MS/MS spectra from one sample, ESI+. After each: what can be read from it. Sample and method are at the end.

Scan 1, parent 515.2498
strong (>30%): 302.1358
medium (5-30%): 515.2488 [C21H35N6O9+ (precursor)] 303.1337 [C16H19N2O4+] 186.1223 [C8H16N3O2+] 215.1355 129.1027 [C6H13N2O+] 513.2725 244.1647 [C11H22N3O3+] 286.1827 [C18H24NO2+]
weak (<5%): 244.1251 [C5H18N5O6+] 116.0732
Annotation: C21H35N6O9+; most likely C21H34N6O9 as [M+H]+. No structure assigned. Confidence 0.90. Observed at 67 s.
Structure candidates for C21H34N6O9 [M+H]+, most likely first: CC(C)C(NC(=O)C(N)CC(N)=O)C(=O)N1CCCC1C(=O)NCC(=O)NC(CCC(=O)O)C(=O)O (in silico): 0.13 | none of these: 0.87

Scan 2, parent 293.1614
strong (>30%): 293.1599 [C14H21N4O3+ (precursor)] 219.1595 [C12H19N4+ (C2H2O3 lost)]
medium (5-30%): 247.1550 [C13H19N4O+ (CH2O2 lost)] 166.0874 [C9H12NO2+] 221.1775 [C12H21N4+ (C2O3 lost)] 275.1495 [C14H19N4O2+ (H2O lost)] 86.0969 [C5H12N+] 129.1025 [C6H13N2O+] 277.1185
weak (<5%): 215.1391 [C10H19N2O3+ (C4H2N2 lost)] 118.0854 [C5H12NO2+] 188.0708 [C11H10NO2+] 247.1106 120.0804 [C8H10N+] 139.1228 [C8H15N2+] 220.1612 232.1018 177.1042
Annotation: Tentative composition C14H21N4O3+. Confidence 0.78. Observed at 71 s.

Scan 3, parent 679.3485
strong (>30%): 679.3502 [C29H47N10O9+ (precursor)] 436.2248 244.1302
medium (5-30%): 266.1243 408.2383 305.1376 249.0951 288.1098 323.1464 215.1389 [C10H19N2O3+] 245.1298 110.0686 419.2054 435.1999
weak (<5%): 325.2043 215.1057 324.1472 437.2177
Annotation: Tentatively CC(C)CC(NC(=O)CNC(=O)C(CCC(N)=O)NC(=O)C(N)Cc1cnc[nH]1)C(=O)N1CCCC1C(=O)NC(CCC(N)=O)C(=O)O or a related isomer (C29H46N10O9, [M+H]+). Confidence 0.50. Observed at 73 s.
Structure candidates for C29H46N10O9 [M+H]+, most likely first: CC(C)CC(NC(=O)CNC(=O)C(CCC(N)=O)NC(=O)C(N)Cc1cnc[nH]1)C(=O)N1CCCC1C(=O)NC(CCC(N)=O)C(=O)O: 0.50 | none of these: 0.50

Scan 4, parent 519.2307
strong (>30%): 519.2325 [C21H35N4O11+ (precursor)] 277.1040 215.1344 259.0917 [C10H15N2O6+]
medium (5-30%): 241.0809 [C10H13N2O5+] 197.1266 [C10H17N2O2+] 188.0719 [C11H10NO2+] 517.2676 318.1667 225.1162 240.1325 [C11H18N3O3+] 354.1611 302.1310 243.1421 [C10H19N4O3+] 372.1735 228.0986 [C9H14N3O4+] 213.0821 [C4H13N4O6+] 244.1302
Annotation: C21H35N4O11+; most likely C21H34N4O11 as [M+H]+. No structure assigned. Likely class: Polypeptides. A better scan would help confirm this. Confidence 0.83. Observed at 70 s.
Structure candidates for C21H34N4O11 [M+H]+, most likely first: CC(C)CC(NC(=O)C(N)CCC(=O)O)C(=O)NC(CCC(=O)O)C(=O)NC(CCC(=O)O)C(=O)O (in silico): 0.12 | none of these: 0.88

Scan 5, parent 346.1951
strong (>30%): 229.1203 201.1228 [C9H17N2O3+] 183.1117 [C9H15N2O2+] 118.0864 [C5H12NO2+] 116.0715 [C5H10NO2+] 346.1975 [C15H28N3O6+ (precursor)]
medium (5-30%): 205.1003 344.1830 215.1405 [C10H19N2O3+] 328.1949 173.1331 [C13H17+] 211.1112 86.0964 [C5H12N+] 147.1176 [C11H15+] 244.1306 [C10H18N3O4+] 233.0932 [C12H13N2O3+] 262.1388 [C10H20N3O5+ (C5H8O lost)] 244.1687
Annotation: Tentatively Glu-Val-Val, CC(C)C(NC(=O)C(NC(=O)C(N)CCC(=O)O)C(C)C)C(=O)O or a related isomer (C15H27N3O6, [M+H]+). Confidence 0.50. Observed at 72 s.
Structure candidates for C15H27N3O6 [M+H]+, most likely first: Glu-Val-Val, CC(C)C(NC(=O)C(NC(=O)C(N)CCC(=O)O)C(C)C)C(=O)O: 0.36 | none of these: 0.64

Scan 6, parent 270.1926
strong (>30%): 270.1916 [C12H24N5O2+ (precursor)] 211.1446 [C11H19N2O2+ (CH5N3 lost)]
medium (5-30%): 183.1503 [C10H19N2O+ (C2H5N3O lost)]
weak (<5%): 253.1714 212.1508 199.1461 [C10H19N2O2+ (C2H5N3 lost)] 225.1704 [C11H21N4O+ (CH3NO lost)] 252.1348 98.0574 166.1244 86.0998
Annotation: Tentatively cyclo(L-Leu-Arg), CC(C)CC1NC(=O)C(CCCNC(=N)N)NC1=O or a related isomer (C12H23N5O2, [M+H]+). Confidence 0.50. Observed at 59 s.
Structure candidates for C12H23N5O2 [M+H]+, most likely first: cyclo(L-Leu-Arg), CC(C)CC1NC(=O)C(CCCNC(=N)N)NC1=O: 0.36 | CCC(C)C1NC(=O)C(CCCNC(=N)N)NC1=O (in silico): 0.08 | none of these: 0.56

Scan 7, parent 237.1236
strong (>30%): 166.0855 [C9H12NO2+ (C3H5NO lost)] 237.1227 [C12H17N2O3+ (precursor)]
medium (5-30%): 120.0791 [C8H10N+] 191.1192 [C11H15N2O+ (CH2O2 lost)] 192.0975 130.0733
Annotation: Tentatively Ala-phe, CC(N)C(=O)NC(Cc1ccccc1)C(=O)O or a related isomer (C12H16N2O3, [M+H]+). Likely class: Carboxylic acids and derivatives. Confidence 0.51. Observed at 56 s.
Structure candidates for C12H16N2O3 [M+H]+, most likely first: Ala-phe, CC(N)C(=O)NC(Cc1ccccc1)C(=O)O: 0.51 | beta-Ala-Phe, NCCC(=O)NC(Cc1ccccc1)C(=O)O: 0.13 | none of these: 0.36

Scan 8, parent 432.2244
strong (>30%): 188.0703 [C11H10NO2+] 205.0966 [C11H13N2O2+]
medium (5-30%): 206.1011 189.0744
weak (<5%): 228.1360
Annotation: Tentatively CC(C)CC(NC(=O)C(N)CC(N)=O)C(=O)NC(Cc1c[nH]c2ccccc12)C(=O)O or a related isomer (C21H29N5O5, [M+H]+). Likely class: Polypeptides. Confidence 0.52. Observed at 60 s.
Structure candidates for C21H29N5O5 [M+H]+, most likely first: CC(C)CC(NC(=O)C(N)CC(N)=O)C(=O)NC(Cc1c[nH]c2ccccc12)C(=O)O: 0.23 | CCC(C)C(NC(=O)C(N)CC(N)=O)C(=O)NC(Cc1c[nH]c2ccccc12)C(=O)O: 0.07 | none of these: 0.70

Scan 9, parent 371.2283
strong (>30%): 371.2278 [C17H31N4O5+ (precursor)]
medium (5-30%): 197.1294 [C10H17N2O2+]
weak (<5%): 147.1128 [C6H15N2O2+] 130.0858 [C6H12NO2+] 129.1049 270.1801 [C13H24N3O3+] 187.1057 [C8H15N2O3+] 268.1641 [C13H22N3O3+] 205.0968 215.1423 [C15H19O+] 173.0938 369.2243 198.1229 [C9H16N3O2+] 260.1248 283.1472 204.0931 249.0968 102.0532
Annotation: C17H31N4O5+; most likely C17H30N4O5 as [M+H]+. No structure assigned. A better scan would help confirm this. Confidence 0.79. Observed at 55 s.
Structure candidates for C17H30N4O5 [M+H]+, most likely first: Pyroglutamylisoleucyllysine, CCC(C)C(NC(=O)C1CCC(=O)N1)C(=O)NC(CCCCN)C(=O)O: 0.10 | PyroGlu-Leu-Lys, CC(C)CC(NC(=O)C1CCC(=O)N1)C(=O)NC(CCCCN)C(=O)O: 0.09 | none of these: 0.81

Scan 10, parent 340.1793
strong (>30%): 244.1289 266.1257 [C16H16N3O+ (C2H6N2O lost)] 110.0699 [C5H8N3+]
medium (5-30%): 227.1014 323.1469 [C18H19N4O2+ (NH3 lost)] 147.0748 245.1317 305.1337 249.0990 [C16H13N2O+ (C2H9N3O lost)] 340.1813 219.1131 [C12H15N2O2+] 288.1037 191.1166 [C11H15N2O+] 155.0916 [C6H11N4O+] 306.1315 [C17H16N5O+ (CH6O lost)] 228.1059
weak (<5%): 324.1349 156.0923
Annotation: Tentatively Alogliptin, Cn1c(=O)cc(N2CCCC(N)C2)n(Cc2ccccc2C#N)c1=O or a related isomer (C18H21N5O2, [M+H]+). A better scan would help confirm this. Confidence 0.60. Observed at 67 s.
Structure candidates for C18H21N5O2 [M+H]+, most likely first: Alogliptin, Cn1c(=O)cc(N2CCCC(N)C2)n(Cc2ccccc2C#N)c1=O: 0.31 | none of these: 0.69

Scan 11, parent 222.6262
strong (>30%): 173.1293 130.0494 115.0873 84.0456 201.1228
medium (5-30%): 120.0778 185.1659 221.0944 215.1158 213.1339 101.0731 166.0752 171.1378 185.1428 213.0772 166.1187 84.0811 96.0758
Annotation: Unknown. Observed at 75 s.

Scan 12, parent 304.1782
strong (>30%): 304.1759 [C15H22N5O2+ (precursor)] 245.1280 [C14H17N2O2+ (CH5N3 lost)]
medium (5-30%): 302.2115 205.0991 [C11H13N2O2+ (C4H9N3 lost)] 213.1594 227.1656 116.0734 188.0699 [C11H10NO2+] 199.1828 173.0945 287.1489 [C15H19N4O2+ (NH3 lost)] 285.1775 132.1059 286.1815 200.1066 [C13H14NO+] 246.1372 [C12H16N5O+ (C3H6O lost)] 217.1264 127.0870 [C6H11N2O+]
Annotation: Tentative composition C15H22N5O2+. A better scan would help confirm this. Confidence 0.69. Observed at 69 s.
Structure candidates for C15H21N5O2 [M+H]+, most likely first: N=C(N)NCCCC1NC(=O)C(Cc2ccccc2)NC1=O: 0.47 | none of these: 0.53

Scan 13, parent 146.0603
strong (>30%): 146.0601 [C9H8NO+ (precursor)]
medium (5-30%): 118.0666 [C8H8N+ (CO lost)]
weak (<5%): 117.0501 119.0455 86.0671
Annotation: Ion formula C9H8NO+; adduct and structure open. A better scan would help confirm this. Confidence 0.98. Observed at 66 s.

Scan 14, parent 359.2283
strong (>30%): 227.1777 [C12H23N2O2+] 199.1814 [C11H23N2O+] 359.2245 [C16H31N4O5+ (precursor)] 242.1492 [C11H20N3O3+] 357.2149 133.0629
medium (5-30%): 200.1846 243.1617 [C14H19N4+] 214.1555 [C10H20N3O2+] 247.1294 [C10H19N2O5+] 183.1079 [C4H15N4O4+] 102.0527 247.0991 131.1177 [C6H15N2O+] 208.0948 [C6H14N3O5+] 227.1182 [C14H15N2O+] 228.1834 173.0940
Annotation: Tentative composition C16H31N4O5+. The call may need more than this one scan. Confidence 0.63. Observed at 74 s.

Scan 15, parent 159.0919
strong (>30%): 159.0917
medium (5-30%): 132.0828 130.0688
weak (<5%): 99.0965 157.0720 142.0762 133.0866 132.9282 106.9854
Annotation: Tentative composition C10H11N2+. A better scan would help confirm this. Observed at 67 s.

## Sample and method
Sample origin: Staphylococcus epidermidis
Acquired on: maXis
Study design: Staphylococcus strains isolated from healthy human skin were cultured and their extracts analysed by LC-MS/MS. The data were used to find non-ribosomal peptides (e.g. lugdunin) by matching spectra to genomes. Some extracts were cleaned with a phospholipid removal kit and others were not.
Sample: material: bacterial culture supernatant extract; setting: healthy human skin isolate; medium: Tryptic Soy Broth; extract: methanol
Dataset: Staphylococcus healthy skin isolates
MassIVE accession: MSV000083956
